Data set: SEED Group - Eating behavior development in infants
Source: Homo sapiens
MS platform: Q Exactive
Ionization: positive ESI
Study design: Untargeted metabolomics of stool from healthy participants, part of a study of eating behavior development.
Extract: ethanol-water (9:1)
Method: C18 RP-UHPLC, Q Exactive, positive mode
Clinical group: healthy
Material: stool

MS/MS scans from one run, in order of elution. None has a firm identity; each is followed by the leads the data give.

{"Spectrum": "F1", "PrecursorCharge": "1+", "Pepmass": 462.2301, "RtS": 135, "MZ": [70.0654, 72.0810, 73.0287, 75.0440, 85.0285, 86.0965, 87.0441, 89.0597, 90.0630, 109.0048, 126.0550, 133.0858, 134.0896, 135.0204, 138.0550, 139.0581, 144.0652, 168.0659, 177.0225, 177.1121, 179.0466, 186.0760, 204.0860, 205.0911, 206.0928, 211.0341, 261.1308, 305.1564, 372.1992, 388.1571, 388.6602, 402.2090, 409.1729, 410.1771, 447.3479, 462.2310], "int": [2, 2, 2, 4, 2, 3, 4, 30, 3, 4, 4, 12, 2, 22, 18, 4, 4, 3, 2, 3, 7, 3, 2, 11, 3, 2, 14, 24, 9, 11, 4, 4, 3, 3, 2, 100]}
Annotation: Best ion formula, uncertain: C19H37NNaO10+. This ion alone may not settle the call. Estimated probability 0.78.
Peak assignments: 70.0654 C4H8N+; 72.0810 C4H10N+; 73.0287 C3H5O2+; 75.0440 C3H7O2+; 85.0285 C4H5O2+; 86.0965 C5H12N+; 87.0441 C4H7O2+; 89.0597 C4H9O2+; 126.0550 C6H8NO2+; 138.0550 C7H8NO2+; 144.0652 C6H10NO3+; 168.0659 C8H10NO3+; 177.1121 C8H17O4+; 186.0760 C8H12NO4+; 204.0860 C8H14NO5+; 261.1308 C10H22NaO6+; 305.1564 C12H26NaO7+; 372.1992 C16H31NNaO7+; 388.1571 C15H27NNaO9+; 402.2090 C17H33NNaO8+; 462.2310 C19H37NNaO10+ precursor

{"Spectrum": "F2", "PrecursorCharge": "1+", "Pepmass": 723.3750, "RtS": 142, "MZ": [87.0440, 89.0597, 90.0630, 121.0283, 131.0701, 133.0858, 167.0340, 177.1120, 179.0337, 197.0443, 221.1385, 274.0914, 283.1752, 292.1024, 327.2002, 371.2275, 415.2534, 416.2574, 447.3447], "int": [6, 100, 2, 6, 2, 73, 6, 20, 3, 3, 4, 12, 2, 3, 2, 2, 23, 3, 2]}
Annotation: By mass alone: 89.0597 C4H9O2+, 87.0440 C4H7O2+. Ranked ion formulas (unconfirmed): C29H59N2O18+, score 0.17. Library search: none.

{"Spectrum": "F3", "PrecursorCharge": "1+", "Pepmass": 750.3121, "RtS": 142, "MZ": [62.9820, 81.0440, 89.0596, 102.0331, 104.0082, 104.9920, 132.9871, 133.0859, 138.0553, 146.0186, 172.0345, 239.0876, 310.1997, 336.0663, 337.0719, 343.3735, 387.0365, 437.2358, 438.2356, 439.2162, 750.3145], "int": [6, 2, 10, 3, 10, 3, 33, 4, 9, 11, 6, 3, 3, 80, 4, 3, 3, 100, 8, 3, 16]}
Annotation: By mass alone: 138.0553 C7H8NO2+, 89.0596 C4H9O2+. No confident formula. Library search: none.

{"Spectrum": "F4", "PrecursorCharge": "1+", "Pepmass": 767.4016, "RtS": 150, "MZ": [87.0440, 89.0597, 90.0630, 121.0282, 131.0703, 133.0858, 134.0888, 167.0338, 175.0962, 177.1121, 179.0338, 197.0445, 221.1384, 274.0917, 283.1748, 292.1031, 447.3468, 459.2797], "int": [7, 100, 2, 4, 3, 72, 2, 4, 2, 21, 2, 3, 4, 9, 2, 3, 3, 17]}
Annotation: By mass alone: 89.0597 C4H9O2+, 87.0440 C4H7O2+. No confident formula. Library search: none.

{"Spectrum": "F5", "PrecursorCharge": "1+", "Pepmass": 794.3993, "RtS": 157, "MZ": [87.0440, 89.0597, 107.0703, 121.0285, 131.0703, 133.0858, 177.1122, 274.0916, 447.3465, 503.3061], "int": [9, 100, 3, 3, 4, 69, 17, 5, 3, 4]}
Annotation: By mass alone: 89.0597 C4H9O2+, 87.0440 C4H7O2+. No confident formula. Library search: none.

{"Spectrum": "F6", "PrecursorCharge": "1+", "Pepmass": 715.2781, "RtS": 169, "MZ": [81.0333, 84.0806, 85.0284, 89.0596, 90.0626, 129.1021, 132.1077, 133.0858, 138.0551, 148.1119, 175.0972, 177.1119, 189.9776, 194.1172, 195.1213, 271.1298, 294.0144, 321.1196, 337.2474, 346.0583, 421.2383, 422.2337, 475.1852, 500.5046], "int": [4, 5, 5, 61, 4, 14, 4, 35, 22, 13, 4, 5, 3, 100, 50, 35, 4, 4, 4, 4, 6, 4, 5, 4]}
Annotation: By mass alone: 148.1119 C10H14N+, 138.0551 C7H8NO2+, 129.1021 C6H13N2O+, 89.0596 C4H9O2+, 84.0806 C5H10N+. No confident formula. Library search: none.

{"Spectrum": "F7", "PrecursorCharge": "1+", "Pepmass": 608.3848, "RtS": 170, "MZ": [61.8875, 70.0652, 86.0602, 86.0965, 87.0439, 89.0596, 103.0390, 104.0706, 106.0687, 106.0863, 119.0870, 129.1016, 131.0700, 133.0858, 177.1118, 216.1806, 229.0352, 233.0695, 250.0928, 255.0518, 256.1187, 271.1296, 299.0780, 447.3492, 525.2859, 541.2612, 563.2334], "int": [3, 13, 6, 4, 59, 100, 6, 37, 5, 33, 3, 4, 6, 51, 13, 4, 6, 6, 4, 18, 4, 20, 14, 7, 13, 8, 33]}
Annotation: Best ion formula, uncertain: C26H58NO14+. Estimated probability 0.82.
Peak assignments: 87.0439 C4H7O2+; 89.0596 C4H9O2+; 103.0390 C4H7O3+; 131.0700 C6H11O3+; 177.1118 C8H17O4+

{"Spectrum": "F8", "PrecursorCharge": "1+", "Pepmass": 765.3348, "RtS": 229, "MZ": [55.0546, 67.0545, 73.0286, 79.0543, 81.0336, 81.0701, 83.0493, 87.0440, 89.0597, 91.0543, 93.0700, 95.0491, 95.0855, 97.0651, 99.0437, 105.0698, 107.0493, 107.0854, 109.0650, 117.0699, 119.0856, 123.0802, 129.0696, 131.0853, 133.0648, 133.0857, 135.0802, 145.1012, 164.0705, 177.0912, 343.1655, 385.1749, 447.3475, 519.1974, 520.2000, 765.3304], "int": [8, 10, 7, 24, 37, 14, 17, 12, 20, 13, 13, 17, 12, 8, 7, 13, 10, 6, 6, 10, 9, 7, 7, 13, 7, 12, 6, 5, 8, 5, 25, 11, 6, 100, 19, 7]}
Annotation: By mass alone: 145.1012 C11H13+, 135.0802 C9H11O+, 131.0853 C10H11+, 129.0696 C10H9+, 123.0802 C8H11O+, 119.0856 C9H11+, 117.0699 C9H9+, 109.0650 C7H9O+, 107.0854 C8H11+, 107.0493 C7H7O+, 105.0698 C8H9+, 99.0437 C5H7O2+, 97.0651 C6H9O+, 95.0855 C7H11+, 95.0491 C6H7O+, 93.0700 C7H9+, 91.0543 C7H7+, 89.0597 C4H9O2+, 87.0440 C4H7O2+, 83.0493 C5H7O+, 81.0701 C6H9+, 81.0336 C5H5O+, 79.0543 C6H7+, 73.0286 C3H5O2+, 67.0545 C5H7+, 55.0546 C4H7+. No confident formula. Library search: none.

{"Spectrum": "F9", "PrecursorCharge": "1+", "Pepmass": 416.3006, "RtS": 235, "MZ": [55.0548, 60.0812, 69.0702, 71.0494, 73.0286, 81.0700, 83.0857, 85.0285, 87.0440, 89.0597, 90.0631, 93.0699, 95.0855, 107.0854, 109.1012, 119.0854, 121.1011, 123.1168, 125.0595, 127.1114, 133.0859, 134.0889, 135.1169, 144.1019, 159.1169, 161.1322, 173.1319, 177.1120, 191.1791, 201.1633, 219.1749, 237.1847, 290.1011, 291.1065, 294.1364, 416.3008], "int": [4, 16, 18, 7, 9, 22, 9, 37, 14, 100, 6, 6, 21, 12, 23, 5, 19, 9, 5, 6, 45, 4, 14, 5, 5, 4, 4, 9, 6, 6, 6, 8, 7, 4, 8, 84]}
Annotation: Best ion formula, uncertain: C22H42NO6+. Estimated probability 0.53.
Peak assignments: 55.0548 C4H7+; 60.0812 C3H10N+; 69.0702 C5H9+; 71.0494 C4H7O+; 73.0286 C3H5O2+; 81.0700 C6H9+; 83.0857 C6H11+; 85.0285 C4H5O2+; 87.0440 C4H7O2+; 93.0699 C7H9+; 95.0855 C7H11+; 107.0854 C8H11+; 109.1012 C8H13+; 119.0854 C9H11+; 121.1011 C9H13+; 123.1168 C9H15+; 125.0595 C7H9O2+; 127.1114 C8H15O+; 135.1169 C10H15+; 144.1019 C7H14NO2+; 159.1169 C12H15+; 161.1322 C12H17+; 173.1319 C13H17+; 191.1791 C14H23+; 201.1633 C15H21+; 219.1749 C15H23O+; 237.1847 C15H25O2+; 416.3008 C22H42NO6+ precursor

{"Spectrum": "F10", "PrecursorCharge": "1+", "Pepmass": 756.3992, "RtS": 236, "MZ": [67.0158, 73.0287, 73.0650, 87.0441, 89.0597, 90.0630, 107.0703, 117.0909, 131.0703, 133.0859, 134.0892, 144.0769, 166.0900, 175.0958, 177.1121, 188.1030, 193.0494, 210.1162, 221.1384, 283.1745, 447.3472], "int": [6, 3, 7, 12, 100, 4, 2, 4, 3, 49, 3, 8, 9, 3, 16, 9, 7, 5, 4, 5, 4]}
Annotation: By mass alone: 144.0769 C5H10N3O2+, 89.0597 C4H9O2+, 87.0441 C4H7O2+, 73.0650 C4H9O+. No confident formula. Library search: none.

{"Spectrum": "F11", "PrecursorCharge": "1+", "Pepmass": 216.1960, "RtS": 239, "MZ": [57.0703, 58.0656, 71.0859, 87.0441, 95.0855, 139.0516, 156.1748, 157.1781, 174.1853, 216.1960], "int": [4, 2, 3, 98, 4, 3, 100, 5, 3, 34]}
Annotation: Likely formula C12H25NO2 ([M+H]+, ion C12H26NO2+). Estimated probability 0.80.
Peak assignments: 87.0441 C4H7O2+; 156.1748 C10H22N+; 216.1960 C12H26NO2+ precursor
Structure candidates for C12H25NO2 [M+H]+, most likely first: 2-(dibutylamino)ethyl acetate, CCCCN(CCCC)CCOC(C)=O (in silico) (0.19); something else (0.81)

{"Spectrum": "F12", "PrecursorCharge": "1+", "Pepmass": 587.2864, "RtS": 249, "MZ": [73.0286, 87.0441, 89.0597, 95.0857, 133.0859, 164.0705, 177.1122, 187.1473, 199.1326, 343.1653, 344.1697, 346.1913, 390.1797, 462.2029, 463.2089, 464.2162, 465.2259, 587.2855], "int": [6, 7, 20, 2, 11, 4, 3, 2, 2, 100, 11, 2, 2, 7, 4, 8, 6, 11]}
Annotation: Likely formula C33H38N4O6 ([M+H]+, ion C33H39N4O6+). Estimated probability 0.89.
Peak assignments: 73.0286 C3H5O2+; 87.0441 C4H7O2+; 343.1653 C19H23N2O4+; 462.2029 C26H28N3O5+; 464.2162 C26H30N3O5+; 465.2259 C28H33O6+; 587.2855 C33H39N4O6+ precursor
Structure candidates for C33H38N4O6 [M+H]+, most likely first: C=CC1=C(C)C(Cc2[nH]c(C=C3N=C(CC4NC(=O)C(C)=C4C=C)C(C)=C3CCC(=O)O)c(CCC(=O)O)c2C)NC1=O (in silico) (0.13); something else (0.87)

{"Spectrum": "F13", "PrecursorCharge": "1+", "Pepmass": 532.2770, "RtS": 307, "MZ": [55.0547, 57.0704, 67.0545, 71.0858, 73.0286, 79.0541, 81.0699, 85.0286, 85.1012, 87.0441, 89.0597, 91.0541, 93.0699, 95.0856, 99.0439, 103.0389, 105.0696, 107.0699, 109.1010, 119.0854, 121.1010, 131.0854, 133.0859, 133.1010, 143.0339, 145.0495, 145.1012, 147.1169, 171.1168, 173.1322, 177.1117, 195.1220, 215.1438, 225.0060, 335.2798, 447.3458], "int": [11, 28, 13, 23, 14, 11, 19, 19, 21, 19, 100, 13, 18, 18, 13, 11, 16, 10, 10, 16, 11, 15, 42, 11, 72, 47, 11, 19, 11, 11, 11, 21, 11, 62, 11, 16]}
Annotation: Likely formula C22H42O11S ([M+NH4]+, ion C22H46NO11S+). Class: Fatty Acyls. Estimated probability 0.88.
Peak assignments: 55.0547 C4H7+; 57.0704 C4H9+; 67.0545 C5H7+; 71.0858 C5H11+; 73.0286 C3H5O2+; 79.0541 C6H7+; 81.0699 C6H9+; 85.0286 C4H5O2+; 85.1012 C6H13+; 87.0441 C4H7O2+; 89.0597 C4H9O2+; 91.0541 C7H7+; 93.0699 C7H9+; 95.0856 C7H11+; 99.0439 C5H7O2+; 103.0389 C4H7O3+; 105.0696 C8H9+; 107.0699 C4H11O3+; 109.1010 C8H13+; 119.0854 C9H11+; 121.1010 C9H13+; 131.0854 C10H11+; 143.0339 C6H7O4+; 145.0495 C6H9O4+; 145.1012 C11H13+; 147.1169 C11H15+; 171.1168 C13H15+; 173.1322 C13H17+; 177.1117 C8H17O4+; 195.1220 C8H19O5+; 215.1438 C15H19O+; 225.0060 C6H9O7S+; 335.2798 C18H39O5+

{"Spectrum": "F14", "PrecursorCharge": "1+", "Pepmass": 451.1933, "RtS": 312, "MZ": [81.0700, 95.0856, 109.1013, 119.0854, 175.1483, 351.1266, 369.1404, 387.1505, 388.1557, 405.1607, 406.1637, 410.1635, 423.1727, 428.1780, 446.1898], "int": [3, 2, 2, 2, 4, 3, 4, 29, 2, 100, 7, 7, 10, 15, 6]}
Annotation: Best ion formula, uncertain: C21H32NaO9+. This ion alone may not settle the call. Much of the strong signal is not assigned to this ion.

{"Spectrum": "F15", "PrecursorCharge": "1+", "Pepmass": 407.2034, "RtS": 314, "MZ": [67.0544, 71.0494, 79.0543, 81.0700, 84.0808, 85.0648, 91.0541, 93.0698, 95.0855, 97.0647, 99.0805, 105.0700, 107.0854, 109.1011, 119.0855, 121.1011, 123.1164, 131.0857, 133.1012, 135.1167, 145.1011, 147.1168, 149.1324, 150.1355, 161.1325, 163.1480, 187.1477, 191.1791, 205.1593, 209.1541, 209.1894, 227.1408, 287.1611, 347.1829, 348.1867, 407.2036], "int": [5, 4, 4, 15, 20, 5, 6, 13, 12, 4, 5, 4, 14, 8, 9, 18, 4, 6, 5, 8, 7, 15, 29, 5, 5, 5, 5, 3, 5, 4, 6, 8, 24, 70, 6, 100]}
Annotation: Losses from the precursor: C2H4O2 to 347.1829, C6H12O6 to 227.1408. By mass alone: 163.1480 C12H19+, 161.1325 C12H17+, 149.1324 C11H17+, 147.1168 C11H15+, 145.1011 C11H13+, 135.1167 C10H15+, 131.0857 C10H11+, 123.1164 C9H15+, 121.1011 C9H13+, 119.0855 C9H11+, 109.1011 C8H13+, 107.0854 C8H11+, 105.0700 C8H9+, 99.0805 C6H11O+, 97.0647 C6H9O+, 95.0855 C7H11+, 93.0698 C7H9+, 91.0541 C7H7+, 85.0648 C5H9O+, 84.0808 C5H10N+, 81.0700 C6H9+, 79.0543 C6H7+, 71.0494 C4H7O+, 67.0544 C5H7+. No confident formula. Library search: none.

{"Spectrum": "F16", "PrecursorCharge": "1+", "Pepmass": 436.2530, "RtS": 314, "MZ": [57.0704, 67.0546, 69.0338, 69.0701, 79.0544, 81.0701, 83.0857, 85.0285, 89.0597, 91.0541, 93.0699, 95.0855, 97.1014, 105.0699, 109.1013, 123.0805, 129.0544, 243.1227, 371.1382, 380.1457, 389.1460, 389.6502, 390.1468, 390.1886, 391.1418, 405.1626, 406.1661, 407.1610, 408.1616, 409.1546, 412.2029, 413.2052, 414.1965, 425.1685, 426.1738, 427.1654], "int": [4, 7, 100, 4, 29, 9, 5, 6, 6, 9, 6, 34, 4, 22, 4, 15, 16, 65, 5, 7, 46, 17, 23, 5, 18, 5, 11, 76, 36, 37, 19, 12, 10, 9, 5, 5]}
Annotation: Best ion formula, uncertain: C20H38NO9+. This ion alone may not settle the call. Much of the strong signal is not assigned to this ion.
